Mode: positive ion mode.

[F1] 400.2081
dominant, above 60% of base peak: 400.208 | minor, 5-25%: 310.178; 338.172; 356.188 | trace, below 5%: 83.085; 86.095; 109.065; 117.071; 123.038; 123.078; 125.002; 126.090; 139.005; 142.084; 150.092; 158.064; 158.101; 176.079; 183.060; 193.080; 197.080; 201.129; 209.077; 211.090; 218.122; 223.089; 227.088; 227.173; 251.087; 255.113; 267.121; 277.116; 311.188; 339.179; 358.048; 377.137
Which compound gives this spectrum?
Small ions: 86.095 C5H12N+, 83.085 C6H11+. No formula scored well. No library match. Retention 4.5 min.

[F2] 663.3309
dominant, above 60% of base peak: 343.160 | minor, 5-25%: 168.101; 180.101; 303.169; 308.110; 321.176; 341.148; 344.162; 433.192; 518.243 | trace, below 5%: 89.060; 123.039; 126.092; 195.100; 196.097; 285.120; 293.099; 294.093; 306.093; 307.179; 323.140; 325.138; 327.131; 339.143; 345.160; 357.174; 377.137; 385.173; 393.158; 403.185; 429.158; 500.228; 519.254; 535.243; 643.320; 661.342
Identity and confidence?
Likely formula C17H24N2O4 ([2M+Na]+, ion C34H48N4NaO8+). This ion alone may not settle the call. Estimated probability 0.74. Retention 4.5 min.

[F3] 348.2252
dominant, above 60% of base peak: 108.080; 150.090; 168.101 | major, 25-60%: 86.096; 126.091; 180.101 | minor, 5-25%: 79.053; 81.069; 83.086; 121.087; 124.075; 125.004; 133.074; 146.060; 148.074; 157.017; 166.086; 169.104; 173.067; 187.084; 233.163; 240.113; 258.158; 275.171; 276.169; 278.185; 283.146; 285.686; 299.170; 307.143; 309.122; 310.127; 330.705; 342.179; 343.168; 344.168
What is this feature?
Small ions: 86.096 C5H12N+, 83.086 C6H11+. No formula scored well. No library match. Retention 4.4 min.

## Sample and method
Organism or sample type: Homo sapiens
Acquired on: maXis
Preparation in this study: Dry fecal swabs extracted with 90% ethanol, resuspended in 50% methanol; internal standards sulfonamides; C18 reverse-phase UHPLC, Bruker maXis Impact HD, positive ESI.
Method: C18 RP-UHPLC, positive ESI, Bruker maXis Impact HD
Material: feces (swab extract)
Extract: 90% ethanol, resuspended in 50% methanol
Project: feeding study
